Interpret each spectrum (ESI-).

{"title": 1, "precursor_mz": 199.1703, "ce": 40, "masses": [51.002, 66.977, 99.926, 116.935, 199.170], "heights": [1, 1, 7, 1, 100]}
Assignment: Composition C12H23O2-; not identified further. RT = 2.3 min

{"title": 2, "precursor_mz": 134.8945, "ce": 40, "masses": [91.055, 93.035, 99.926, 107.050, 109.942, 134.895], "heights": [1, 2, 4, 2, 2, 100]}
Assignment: Unassigned. RT = 2.3 min

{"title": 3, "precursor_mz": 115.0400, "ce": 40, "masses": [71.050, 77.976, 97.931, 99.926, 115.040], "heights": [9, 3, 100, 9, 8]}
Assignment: Likely formula C5H8O3 ([M-H]-, ion C5H7O3-). The spectrum may be mixed. RT = 2.3 min

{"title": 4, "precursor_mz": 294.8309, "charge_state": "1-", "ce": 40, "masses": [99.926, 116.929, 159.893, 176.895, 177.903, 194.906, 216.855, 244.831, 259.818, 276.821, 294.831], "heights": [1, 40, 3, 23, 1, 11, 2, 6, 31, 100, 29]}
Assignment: Likely inorganic or metal-containing ion. (p = 0.80). RT = 2.3 min

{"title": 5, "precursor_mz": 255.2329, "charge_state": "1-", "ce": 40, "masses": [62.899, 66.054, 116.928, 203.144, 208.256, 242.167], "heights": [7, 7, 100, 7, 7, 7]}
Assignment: Ion formula probably C16H31O2-. Some main peaks are unassigned, so the spectrum may be mixed. RT = 2.4 min

{"title": 6, "precursor_mz": 265.1475, "charge_state": "1-", "ce": 40, "masses": [96.960, 164.895, 178.051, 265.147], "heights": [100, 3, 2, 92], "assignment": ["HO4S- loss of C12H24", "", "", "precursor"]}
Assignment: Likely formula C12H26O4S ([M-H]-, ion C12H25O4S-). (p = 0.77). RT = 2.4 min.
Chance of each structure for C12H26O4S [M-H]-: 0.30 Dodecyl sulfate, CCCCCCCCCCCCOS(=O)(=O)O; 0.70 something else

{"title": 7, "precursor_mz": 325.1843, "ce": 40, "masses": [57.023, 183.012, 184.020, 197.028, 198.036, 231.826, 254.953, 325.185], "heights": [3, 44, 4, 6, 4, 4, 3, 100], "assignment": ["", "C8H7O3S- loss of C10H22", "", "C9H9O3S- loss of C9H20", "", "", "", "precursor"]}
Assignment: Tentatively 4-dodecan-6-ylbenzenesulfonic acid, CCCCCCC(CCCCC)c1ccc(S(=O)(=O)O)cc1 or a related isomer (C18H30O3S, [M-H]-). Likely class: Benzene and substituted derivatives. (p = 0.52). RT = 2.4 min.
Chance of each structure for C18H30O3S [M-H]-: 0.30 4-dodecan-3-ylbenzenesulfonic acid, CCCCCCCCCC(CC)c1ccc(S(=O)(=O)O)cc1; 0.09 4-dodecan-2-ylbenzenesulfonic acid, CCCCCCCCCCC(C)c1ccc(S(=O)(=O)O)cc1; 0.03 4-dodecan-6-ylbenzenesulfonic acid, CCCCCCC(CCCCC)c1ccc(S(=O)(=O)O)cc1; 0.03 4-(4,6,8-trimethylnonan-3-yl)benzenesulfonic acid, CCC(c1ccc(S(=O)(=O)O)cc1)C(C)CC(C)CC(C)C; 0.55 something else

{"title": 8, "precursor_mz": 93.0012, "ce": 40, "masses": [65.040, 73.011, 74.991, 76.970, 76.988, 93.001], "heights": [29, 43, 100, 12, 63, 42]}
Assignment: Precursor loses H2O to 74.991. The spectrum may be mixed. RT = 2.4 min

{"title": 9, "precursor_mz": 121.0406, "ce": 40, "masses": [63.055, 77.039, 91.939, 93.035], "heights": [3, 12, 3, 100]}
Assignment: Composition C6H5N2O-; not identified further. The spectrum may be mixed. RT = 2.3 min

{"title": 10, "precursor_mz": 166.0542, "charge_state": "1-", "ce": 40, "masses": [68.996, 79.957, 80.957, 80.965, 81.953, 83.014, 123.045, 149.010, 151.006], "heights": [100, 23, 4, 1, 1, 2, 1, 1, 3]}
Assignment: Ion formula probably C5H12NO3S-. A better scan would help confirm this. Some main peaks are unassigned, so the spectrum may be mixed. RT = 2.2 min

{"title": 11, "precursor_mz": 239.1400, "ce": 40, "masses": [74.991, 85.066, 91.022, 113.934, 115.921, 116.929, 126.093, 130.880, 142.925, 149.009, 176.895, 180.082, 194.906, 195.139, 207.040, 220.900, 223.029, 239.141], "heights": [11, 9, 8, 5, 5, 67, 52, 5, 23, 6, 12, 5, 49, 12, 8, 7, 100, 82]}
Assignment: Unassigned. The spectrum may be mixed. RT = 2.3 min

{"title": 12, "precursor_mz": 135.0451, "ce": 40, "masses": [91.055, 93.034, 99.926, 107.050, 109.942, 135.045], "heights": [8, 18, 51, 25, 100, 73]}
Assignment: Likely formula C8H8O2 ([M-H]-, ion C8H7O2-). The spectrum may be mixed. RT = 2.2 min

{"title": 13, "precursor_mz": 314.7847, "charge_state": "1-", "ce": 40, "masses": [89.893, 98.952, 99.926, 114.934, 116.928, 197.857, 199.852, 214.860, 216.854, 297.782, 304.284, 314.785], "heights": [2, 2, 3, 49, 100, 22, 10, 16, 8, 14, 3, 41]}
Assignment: Likely inorganic or metal-containing ion. (p = 0.80). RT = 2.2 min

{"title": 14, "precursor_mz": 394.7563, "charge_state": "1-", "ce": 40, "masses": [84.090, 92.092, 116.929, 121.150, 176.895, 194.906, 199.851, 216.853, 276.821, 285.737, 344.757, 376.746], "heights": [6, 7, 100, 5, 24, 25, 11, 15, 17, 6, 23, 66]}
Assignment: Likely inorganic or metal-containing ion. (p = 0.80). RT = 2.3 min

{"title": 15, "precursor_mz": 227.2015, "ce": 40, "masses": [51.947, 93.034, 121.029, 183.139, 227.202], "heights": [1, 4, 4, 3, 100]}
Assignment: Composition C14H27O2-; not identified further. RT = 2.4 min

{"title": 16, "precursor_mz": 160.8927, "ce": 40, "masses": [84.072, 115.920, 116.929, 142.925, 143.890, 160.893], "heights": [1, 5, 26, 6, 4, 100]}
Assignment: Likely inorganic or metal-containing ion. (p = 0.65). RT = 2.2 min

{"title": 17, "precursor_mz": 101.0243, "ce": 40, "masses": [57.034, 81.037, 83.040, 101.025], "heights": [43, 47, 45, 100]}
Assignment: Composition C4H5O3-; not identified further. The spectrum may be mixed. RT = 2.2 min

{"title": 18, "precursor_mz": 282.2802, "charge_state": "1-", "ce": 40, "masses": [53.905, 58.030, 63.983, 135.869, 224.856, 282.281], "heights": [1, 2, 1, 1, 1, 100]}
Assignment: Likely formula C18H37NO ([M-H]-, ion C18H36NO-). RT = 2.3 min

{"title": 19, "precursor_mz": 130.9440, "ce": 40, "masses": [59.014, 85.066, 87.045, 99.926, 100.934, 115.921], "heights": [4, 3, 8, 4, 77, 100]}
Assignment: Likely inorganic or metal-containing ion. (p = 0.80). RT = 2.3 min

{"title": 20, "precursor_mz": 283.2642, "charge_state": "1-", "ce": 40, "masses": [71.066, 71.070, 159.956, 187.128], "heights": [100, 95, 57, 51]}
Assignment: Composition C18H35O2-; not identified further. Some main peaks are unassigned, so the spectrum may be mixed. RT = 2.2 min

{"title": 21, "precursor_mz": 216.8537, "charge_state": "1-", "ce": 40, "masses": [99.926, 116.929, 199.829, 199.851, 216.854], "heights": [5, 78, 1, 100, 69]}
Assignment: Likely inorganic or metal-containing ion. (p = 0.80). RT = 2.2 min

{"title": 22, "precursor_mz": 154.0873, "ce": 40, "masses": [92.010, 127.076, 154.087], "heights": [5, 7, 100], "assignment": ["", "C7H11O2- loss of HCN", "precursor"]}
Assignment: Likely formula C8H13NO2 ([M-H]-, ion C8H12NO2-). A better scan would help confirm this. (p = 0.73). RT = 2.3 min

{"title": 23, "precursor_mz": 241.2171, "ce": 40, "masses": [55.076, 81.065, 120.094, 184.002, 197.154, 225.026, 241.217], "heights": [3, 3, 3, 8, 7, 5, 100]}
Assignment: Likely formula C15H30O2 ([M-H]-, ion C15H29O2-). RT = 2.3 min

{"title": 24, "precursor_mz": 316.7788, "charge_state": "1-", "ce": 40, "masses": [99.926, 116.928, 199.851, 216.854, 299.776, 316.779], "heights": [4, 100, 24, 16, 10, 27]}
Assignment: Likely inorganic or metal-containing ion. (p = 0.80). RT = 2.3 min

{"title": 25, "precursor_mz": 233.1544, "ce": 40, "masses": [83.050, 206.843, 233.155], "heights": [2, 1, 100], "assignment": ["C5H7O- loss of C10H14O", "", "precursor"]}
Assignment: Composition C15H21O2-; not identified further. A better scan would help confirm this. (p = 0.97). RT = 2.3 min.
Chance of each structure for C15H22O2 [M-H]-: 0.25 3,5-Di-tert-butylsalicylaldehyde, CC(C)(C)c1cc(C=O)c(O)c(C(C)(C)C)c1; 0.75 something else

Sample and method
Instrument: Thermo Q Exactive HF-X Orbitrap
Preparation in this study: Tissue (10 mg) extracted in 80% methanol with heavy-labelled internal standards; HILIC ZIC-pHILIC pH 9; Q Exactive HF-X, positive/negative polarity switching, full MS; pooled QC injected regularly.
Run type: pooled QC
Method: data-dependent MS/MS, negative mode
Sample metadata: material: Brain; chromatography: HILIC; SeQuant ZIC- pHILIC (150 x 2.1mm,5um)
Title: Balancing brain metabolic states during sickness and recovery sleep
